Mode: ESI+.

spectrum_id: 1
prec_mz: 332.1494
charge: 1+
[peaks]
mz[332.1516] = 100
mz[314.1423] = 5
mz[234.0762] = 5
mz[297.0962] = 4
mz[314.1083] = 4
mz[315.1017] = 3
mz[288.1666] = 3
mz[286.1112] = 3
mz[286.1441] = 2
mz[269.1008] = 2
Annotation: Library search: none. Formula: undetermined. Precursor loses CH2O2 to 286.1441. Observed at 189 s.

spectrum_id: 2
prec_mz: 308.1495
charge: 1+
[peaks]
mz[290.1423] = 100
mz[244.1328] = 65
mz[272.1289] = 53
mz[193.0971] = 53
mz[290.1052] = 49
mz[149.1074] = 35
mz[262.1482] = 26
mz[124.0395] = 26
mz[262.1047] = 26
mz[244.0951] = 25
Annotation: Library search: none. Formula: undetermined. Precursor loses 2 H2O to 272.1289, CH2O2 + H2O to 244.1328. By mass alone: 149.1074 C9H13N2+, 124.0395 C6H6NO2+. Observed at 213 s.

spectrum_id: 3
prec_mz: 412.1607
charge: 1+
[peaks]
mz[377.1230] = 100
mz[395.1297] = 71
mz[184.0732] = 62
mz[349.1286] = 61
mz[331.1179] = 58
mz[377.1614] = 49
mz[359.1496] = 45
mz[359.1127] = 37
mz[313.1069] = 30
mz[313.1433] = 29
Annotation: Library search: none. Formula: undetermined. Precursor loses H2O + NH3 to 377.1230. Observed at 240 s.

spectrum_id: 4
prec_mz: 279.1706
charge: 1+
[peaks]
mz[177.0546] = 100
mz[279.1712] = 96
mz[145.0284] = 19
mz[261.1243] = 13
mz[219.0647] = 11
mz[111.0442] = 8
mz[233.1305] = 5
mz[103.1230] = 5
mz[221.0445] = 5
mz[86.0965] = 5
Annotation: [M+H]+ of C15H22N2O3; best candidate, uncertain: Feruloylcadaverine, COc1cc(C=CC(=O)NCCCCCN)ccc1O. Observed at 191 s.
Ranked candidates for C15H22N2O3 [M+H]+: Feruloylcadaverine, COc1cc(C=CC(=O)NCCCCCN)ccc1O 61%; other 39%
Assigned peaks: 279.1712 C15H23N2O3+ precursor; 177.0546 C10H9O3+; 145.0284 C9H5O2+; 111.0442 C6H7O2+; 103.1230 C5H15N2+; 86.0965 C5H12N+

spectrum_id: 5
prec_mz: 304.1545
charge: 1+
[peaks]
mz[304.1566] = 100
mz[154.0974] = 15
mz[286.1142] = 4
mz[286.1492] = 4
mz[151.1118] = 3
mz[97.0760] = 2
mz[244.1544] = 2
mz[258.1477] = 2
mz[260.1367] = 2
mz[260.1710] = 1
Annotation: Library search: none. Formula: undetermined. Precursor loses CH2O2 to 258.1477. By mass alone: 154.0974 C7H12N3O+, 151.1118 C10H15O+, 97.0760 C5H9N2+. Observed at 159 s.

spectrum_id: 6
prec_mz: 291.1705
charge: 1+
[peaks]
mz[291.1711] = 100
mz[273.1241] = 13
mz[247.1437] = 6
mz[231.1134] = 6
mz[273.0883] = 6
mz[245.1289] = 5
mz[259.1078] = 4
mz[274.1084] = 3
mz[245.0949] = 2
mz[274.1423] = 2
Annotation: Best ion formula, uncertain: C16H23N2O3+. This spectrum alone may not be enough to confirm it. Observed at 193 s.

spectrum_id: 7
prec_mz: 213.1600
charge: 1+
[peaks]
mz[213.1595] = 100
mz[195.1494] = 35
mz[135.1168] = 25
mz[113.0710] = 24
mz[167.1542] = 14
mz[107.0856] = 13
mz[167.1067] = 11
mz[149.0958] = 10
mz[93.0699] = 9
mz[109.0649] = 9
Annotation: Likely formula C11H20N2O2 ([M+H]+, ion C11H21N2O2+). Observed at 236 s.
Ranked candidates for C11H20N2O2 [M+H]+: 4-methyl-5-(6-oxoheptyl)imidazolidin-2-one, CC(=O)CCCCCC1NC(=O)NC1C 12%; other 88%
Assigned peaks: 213.1595 C11H21N2O2+ precursor; 195.1494 C11H19N2O+; 167.1542 C10H19N2+; 167.1067 C10H15O2+; 149.0958 C10H13O+; 135.1168 C10H15+; 113.0710 C5H9N2O+; 109.0649 C7H9O+; 107.0856 C8H11+; 93.0699 C7H9+

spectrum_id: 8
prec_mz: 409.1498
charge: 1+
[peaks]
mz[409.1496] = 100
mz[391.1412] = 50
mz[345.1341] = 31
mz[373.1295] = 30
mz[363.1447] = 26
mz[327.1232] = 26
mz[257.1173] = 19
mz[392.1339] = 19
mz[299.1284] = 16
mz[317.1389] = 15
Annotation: Likely formula C20H24O9 ([M+H]+, ion C20H25O9+). Observed at 228 s.
Ranked candidates for C20H24O9 [M+H]+: Eurycomanone, C=C1C(O)C2(O)OCC34C(CC5C(C)=CC(=O)C(O)C5(C)C23)OC(=O)C(O)C14O 44%; CC1=CC(=O)C(O)C2(C)C1CC1OC(=O)C(O)C3(O)C(C)C4(O)C(=O)OCC13C42 12%; CC1C(=O)OC2C(O)C34C5CC(C(C)(C)C)C36CC(=O)OC6OC4(C(=O)O5)C12O 5%; other 39%
Assigned peaks: 409.1496 C20H25O9+ precursor; 363.1447 C19H23O7+; 345.1341 C19H21O6+; 327.1232 C19H19O5+; 317.1389 C18H21O5+; 299.1284 C18H19O4+; 257.1173 C16H17O3+

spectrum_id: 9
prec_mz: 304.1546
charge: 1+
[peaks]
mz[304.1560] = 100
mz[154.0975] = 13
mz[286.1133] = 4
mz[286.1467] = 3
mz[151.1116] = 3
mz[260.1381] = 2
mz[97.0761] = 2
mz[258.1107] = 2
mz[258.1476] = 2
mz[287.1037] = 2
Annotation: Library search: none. Formula: undetermined. By mass alone: 154.0975 C7H12N3O+, 151.1116 C10H15O+, 97.0761 C5H9N2+. Observed at 153 s.

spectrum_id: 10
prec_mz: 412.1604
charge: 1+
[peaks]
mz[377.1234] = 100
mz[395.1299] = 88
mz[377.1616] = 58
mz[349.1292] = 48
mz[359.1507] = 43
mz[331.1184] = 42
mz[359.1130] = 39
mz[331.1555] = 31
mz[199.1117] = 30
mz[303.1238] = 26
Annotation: Likely formula C19H22O9 ([M+NH4]+, ion C19H26NO9+). Observed at 248 s.
Assigned peaks: 377.1234 C19H21O8+; 359.1130 C19H19O7+; 349.1292 C18H21O7+; 331.1184 C18H19O6+; 199.1117 C14H15O+

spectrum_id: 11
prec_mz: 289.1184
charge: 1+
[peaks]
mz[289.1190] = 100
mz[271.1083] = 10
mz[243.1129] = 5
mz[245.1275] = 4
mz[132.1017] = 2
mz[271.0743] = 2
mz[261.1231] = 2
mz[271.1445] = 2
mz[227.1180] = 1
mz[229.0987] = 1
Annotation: Likely formula C15H16N2O4 ([M+H]+, ion C15H17N2O4+). Observed at 193 s.
Ranked candidates for C15H16N2O4 [M+H]+: Apaziquone, Cn1c(C=CCO)c(CO)c2c1C(=O)C=C(N1CC1)C2=O 27%; CC1=NC(=Cc2[nH]c(C)c(C(=O)O)c2C)C(C)=C1C(=O)O 4%; other 69%
Assigned peaks: 289.1190 C15H17N2O4+ precursor; 271.1083 C15H15N2O3+; 261.1231 C14H17N2O3+; 245.1275 C14H17N2O2+; 243.1129 C14H15N2O2+; 227.1180 C14H15N2O+

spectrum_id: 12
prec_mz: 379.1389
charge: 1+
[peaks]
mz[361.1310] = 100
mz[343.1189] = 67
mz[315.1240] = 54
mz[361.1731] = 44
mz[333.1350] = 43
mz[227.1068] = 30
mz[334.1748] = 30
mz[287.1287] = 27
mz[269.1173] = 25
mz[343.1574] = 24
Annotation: Composition C19H23O8+; not identified further. Observed at 243 s.

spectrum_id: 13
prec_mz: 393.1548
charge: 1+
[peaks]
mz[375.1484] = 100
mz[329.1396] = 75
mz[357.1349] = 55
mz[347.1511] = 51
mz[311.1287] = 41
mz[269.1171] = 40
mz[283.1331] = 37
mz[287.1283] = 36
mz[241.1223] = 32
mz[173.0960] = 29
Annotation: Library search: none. Formula: undetermined. Precursor loses CH2O2 + H2O to 329.1396. Observed at 250 s.

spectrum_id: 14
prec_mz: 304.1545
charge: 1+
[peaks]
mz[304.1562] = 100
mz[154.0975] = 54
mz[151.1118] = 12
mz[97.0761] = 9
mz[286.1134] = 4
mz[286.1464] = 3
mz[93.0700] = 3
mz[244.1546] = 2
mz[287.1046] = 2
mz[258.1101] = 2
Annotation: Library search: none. Formula: undetermined. By mass alone: 154.0975 C7H12N3O+, 151.1118 C10H15O+, 97.0761 C5H9N2+, 93.0700 C7H9+. Observed at 171 s.

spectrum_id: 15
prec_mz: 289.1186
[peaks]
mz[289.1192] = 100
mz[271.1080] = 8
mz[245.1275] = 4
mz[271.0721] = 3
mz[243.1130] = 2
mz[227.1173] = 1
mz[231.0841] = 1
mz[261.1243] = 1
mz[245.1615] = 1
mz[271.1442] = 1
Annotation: Likely formula C15H16N2O4 ([M+H]+, ion C15H17N2O4+). Observed at 154 s.
Ranked candidates for C15H16N2O4 [M+H]+: Apaziquone, Cn1c(C=CCO)c(CO)c2c1C(=O)C=C(N1CC1)C2=O 27%; CC1=NC(=Cc2[nH]c(C)c(C(=O)O)c2C)C(C)=C1C(=O)O 4%; other 69%
Assigned peaks: 289.1192 C15H17N2O4+ precursor; 271.1080 C15H15N2O3+; 261.1243 C14H17N2O3+; 245.1275 C14H17N2O2+; 243.1130 C14H15N2O2+; 227.1173 C14H15N2O+

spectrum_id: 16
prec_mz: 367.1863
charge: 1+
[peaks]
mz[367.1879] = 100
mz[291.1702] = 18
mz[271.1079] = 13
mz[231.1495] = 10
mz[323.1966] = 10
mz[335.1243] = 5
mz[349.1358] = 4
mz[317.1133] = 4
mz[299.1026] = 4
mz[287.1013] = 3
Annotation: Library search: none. Candidate ion formulas, none certain: C18H27N2O6+ (50% of fragment height). If right, neutral C18H26N2O6, [M+H]+. If C18H27N2O6+: peaks explained: 323.1966 C17H27N2O4+, 291.1702 C16H23N2O3+, 271.1079 C15H15N2O3+, 231.1495 C14H19N2O+. Precursor loses CO2 to 323.1966. Observed at 204 s.

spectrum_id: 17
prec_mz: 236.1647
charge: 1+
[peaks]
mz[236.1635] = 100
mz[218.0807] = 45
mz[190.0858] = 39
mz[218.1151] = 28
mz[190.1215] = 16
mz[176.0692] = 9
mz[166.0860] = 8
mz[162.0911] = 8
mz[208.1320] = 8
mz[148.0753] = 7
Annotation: Likely formula C14H21NO2 ([M+H]+, ion C14H22NO2+). Observed at 223 s.

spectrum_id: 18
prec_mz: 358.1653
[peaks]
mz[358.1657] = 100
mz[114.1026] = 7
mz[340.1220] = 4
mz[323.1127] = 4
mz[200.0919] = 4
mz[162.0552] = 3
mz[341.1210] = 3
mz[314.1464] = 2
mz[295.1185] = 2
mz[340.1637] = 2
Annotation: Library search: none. Formula: undetermined. By mass alone: 114.1026 C5H12N3+. Observed at 186 s.

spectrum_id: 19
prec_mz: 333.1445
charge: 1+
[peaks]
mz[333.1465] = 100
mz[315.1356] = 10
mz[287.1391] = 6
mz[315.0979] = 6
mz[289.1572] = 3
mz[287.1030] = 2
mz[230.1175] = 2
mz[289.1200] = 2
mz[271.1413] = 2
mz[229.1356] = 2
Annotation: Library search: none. Formula: undetermined. Precursor loses CH2O2 to 287.1391, C2H6O to 287.1030. Observed at 170 s.

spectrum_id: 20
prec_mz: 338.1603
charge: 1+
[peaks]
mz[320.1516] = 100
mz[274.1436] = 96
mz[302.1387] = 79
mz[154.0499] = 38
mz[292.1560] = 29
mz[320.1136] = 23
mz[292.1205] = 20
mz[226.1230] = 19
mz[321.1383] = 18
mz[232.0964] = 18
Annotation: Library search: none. Formula: undetermined. Precursor loses 2 H2O to 302.1387, CH2O2 + H2O to 274.1436. By mass alone: 154.0499 C7H8NO3+. Observed at 235 s.

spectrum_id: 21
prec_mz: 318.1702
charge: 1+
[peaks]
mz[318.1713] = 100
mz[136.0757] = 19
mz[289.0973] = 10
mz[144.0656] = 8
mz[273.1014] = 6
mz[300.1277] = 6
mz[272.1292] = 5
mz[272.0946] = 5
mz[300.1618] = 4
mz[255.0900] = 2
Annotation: Best ion formula, uncertain: C18H24NO4+. This scan alone may not settle the call. Observed at 216 s.

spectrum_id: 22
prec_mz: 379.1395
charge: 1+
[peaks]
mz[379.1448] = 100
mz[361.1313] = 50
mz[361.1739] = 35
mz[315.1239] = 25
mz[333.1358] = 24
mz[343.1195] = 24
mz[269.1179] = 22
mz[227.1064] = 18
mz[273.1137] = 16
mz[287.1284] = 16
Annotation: Composition C19H23O8+; not identified further. Observed at 237 s.
Assigned peaks: 287.1284 C17H19O4+; 269.1179 C17H17O3+; 227.1064 C15H15O2+

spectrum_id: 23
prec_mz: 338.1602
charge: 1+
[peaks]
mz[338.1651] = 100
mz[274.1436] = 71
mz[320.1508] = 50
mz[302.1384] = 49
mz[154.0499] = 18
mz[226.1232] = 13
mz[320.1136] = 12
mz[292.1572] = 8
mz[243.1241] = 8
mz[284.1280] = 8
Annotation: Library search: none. Formula: undetermined. Precursor loses 2 H2O to 302.1384, 3 H2O to 284.1280, CH2O2 + H2O to 274.1436. By mass alone: 154.0499 C7H8NO3+. Observed at 219 s.

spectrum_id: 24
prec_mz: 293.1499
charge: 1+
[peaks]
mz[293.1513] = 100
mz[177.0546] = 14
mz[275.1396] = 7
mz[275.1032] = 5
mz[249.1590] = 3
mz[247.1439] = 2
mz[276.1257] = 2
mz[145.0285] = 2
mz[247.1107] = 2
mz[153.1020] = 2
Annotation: Best ion formula, uncertain: C15H21N2O4+. Observed at 167 s.
Assigned peaks: 293.1513 C15H21N2O4+ precursor; 275.1396 C15H19N2O3+; 249.1590 C14H21N2O2+; 247.1439 C14H19N2O2+; 177.0546 C10H9O3+; 153.1020 C8H13N2O+; 145.0285 C9H5O2+

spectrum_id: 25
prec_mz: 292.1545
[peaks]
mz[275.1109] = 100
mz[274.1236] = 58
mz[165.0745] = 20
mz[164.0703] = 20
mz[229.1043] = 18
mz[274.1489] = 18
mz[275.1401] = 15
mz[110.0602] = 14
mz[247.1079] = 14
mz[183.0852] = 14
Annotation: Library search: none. Formula: undetermined. By mass alone: 110.0602 C6H8NO+. Observed at 183 s.

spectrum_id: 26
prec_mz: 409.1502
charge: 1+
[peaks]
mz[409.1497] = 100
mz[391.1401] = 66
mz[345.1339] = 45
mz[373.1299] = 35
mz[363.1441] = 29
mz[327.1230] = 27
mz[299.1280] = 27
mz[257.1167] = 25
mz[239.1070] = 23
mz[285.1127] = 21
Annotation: Composition C20H25O9+; not identified further. Observed at 236 s.
Assigned peaks: 409.1497 C20H25O9+ precursor; 363.1441 C19H23O7+; 345.1339 C19H21O6+; 327.1230 C19H19O5+; 299.1280 C18H19O4+; 285.1127 C17H17O4+; 257.1167 C16H17O3+; 239.1070 C16H15O2+

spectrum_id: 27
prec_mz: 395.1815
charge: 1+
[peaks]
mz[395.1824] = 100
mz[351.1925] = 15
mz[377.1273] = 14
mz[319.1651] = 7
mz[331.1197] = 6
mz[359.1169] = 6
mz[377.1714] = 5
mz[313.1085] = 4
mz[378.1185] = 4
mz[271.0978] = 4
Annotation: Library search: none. Formula: undetermined. Precursor loses H2O to 377.1714, CO2 to 351.1925. Observed at 165 s.

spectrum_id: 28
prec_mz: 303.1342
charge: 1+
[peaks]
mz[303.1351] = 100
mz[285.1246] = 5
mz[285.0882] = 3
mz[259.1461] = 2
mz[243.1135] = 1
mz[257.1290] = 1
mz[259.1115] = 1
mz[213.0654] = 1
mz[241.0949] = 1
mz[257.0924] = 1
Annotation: Composition C16H19N2O4+; not identified further. Observed at 153 s.

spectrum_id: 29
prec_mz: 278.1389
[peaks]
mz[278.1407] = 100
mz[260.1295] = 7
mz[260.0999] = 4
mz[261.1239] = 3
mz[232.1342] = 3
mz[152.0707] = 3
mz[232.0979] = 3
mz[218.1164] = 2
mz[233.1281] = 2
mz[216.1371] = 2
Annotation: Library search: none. Formula: undetermined. Precursor loses CH2O2 to 232.1342, C2H6O to 232.0979, C2H4O2 to 218.1164. By mass alone: 152.0707 C8H10NO2+. Observed at 168 s.

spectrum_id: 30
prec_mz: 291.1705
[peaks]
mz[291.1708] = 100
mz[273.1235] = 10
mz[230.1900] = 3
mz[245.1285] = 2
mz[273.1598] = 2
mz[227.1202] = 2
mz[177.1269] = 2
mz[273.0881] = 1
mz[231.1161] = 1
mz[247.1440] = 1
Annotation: Best ion formula, uncertain: C16H23N2O3+. Another ion of the same compound would help confirm this. Observed at 224 s.

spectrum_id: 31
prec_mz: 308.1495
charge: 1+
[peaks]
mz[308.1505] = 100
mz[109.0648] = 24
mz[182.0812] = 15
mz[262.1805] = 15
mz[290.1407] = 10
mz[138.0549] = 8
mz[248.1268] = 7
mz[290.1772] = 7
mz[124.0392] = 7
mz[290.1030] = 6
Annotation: Likely formula C16H21NO5 ([M+H]+, ion C16H22NO5+). Observed at 233 s.
Assigned peaks: 308.1505 C16H22NO5+ precursor; 182.0812 C9H12NO3+; 138.0549 C7H8NO2+; 124.0392 C6H6NO2+; 109.0648 C7H9O+

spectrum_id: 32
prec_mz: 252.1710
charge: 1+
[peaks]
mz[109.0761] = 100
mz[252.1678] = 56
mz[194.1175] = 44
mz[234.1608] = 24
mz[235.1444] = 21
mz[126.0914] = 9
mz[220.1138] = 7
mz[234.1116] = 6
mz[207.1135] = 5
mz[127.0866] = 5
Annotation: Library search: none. Candidate ion formulas, none certain: C13H22N3O2+ (58% of fragment height). If right, neutral C13H21N3O2, [M+H]+. If C13H22N3O2+: fragments: 235.1444 C13H19N2O2+, 234.1608 C13H20N3O+, 207.1135 C11H15N2O2+, 194.1175 C11H16NO2+, 127.0866 C6H11N2O+, 126.0914 C7H12NO+, 109.0761 C6H9N2+. Precursor loses NH3 to 235.1444, H2O to 234.1608. Observed at 235 s.

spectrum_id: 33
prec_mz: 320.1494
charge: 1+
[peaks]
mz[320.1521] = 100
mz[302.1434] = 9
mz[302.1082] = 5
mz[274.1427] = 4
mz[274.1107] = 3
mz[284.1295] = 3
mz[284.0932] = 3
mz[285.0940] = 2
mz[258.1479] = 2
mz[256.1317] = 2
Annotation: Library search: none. Formula: undetermined. Precursor loses CH2O2 to 274.1427. Observed at 195 s.

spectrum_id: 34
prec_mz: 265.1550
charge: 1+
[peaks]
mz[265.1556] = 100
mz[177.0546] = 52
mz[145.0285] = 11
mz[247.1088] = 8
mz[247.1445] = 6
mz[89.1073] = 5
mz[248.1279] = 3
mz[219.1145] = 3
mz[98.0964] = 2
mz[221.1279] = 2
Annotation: [M+H]+ of C14H20N2O3, probably Feruloylputrescine, COc1cc(C=CC(=O)NCCCCN)ccc1O. Observed at 168 s.
Ranked candidates for C14H20N2O3 [M+H]+: Feruloylputrescine, COc1cc(C=CC(=O)NCCCCN)ccc1O 73%; COc1ccc(C=CC(=O)NCCCCN)cc1O 3%; other 24%
Assigned peaks: 265.1556 C14H21N2O3+ precursor; 248.1279 C14H18NO3+; 247.1445 C14H19N2O2+; 177.0546 C10H9O3+ feruloyl acylium; 145.0285 C9H5O2+; 98.0964 C6H12N+; 89.1073 C4H13N2+ from *NCCCCN

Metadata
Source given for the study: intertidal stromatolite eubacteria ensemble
MS platform: Q Exactive
Sample metadata: extract: methanol (100%); setting: stromatolite barrage pool; site: S1; method: C18 reverse phase, positive ESI, Q Exactive; material: pool water (dissolved organic matter)
Study: South African (Nov 2018) stromatolites Dissolved Organic Matter analysis of Schoenmakerskop barrage pool
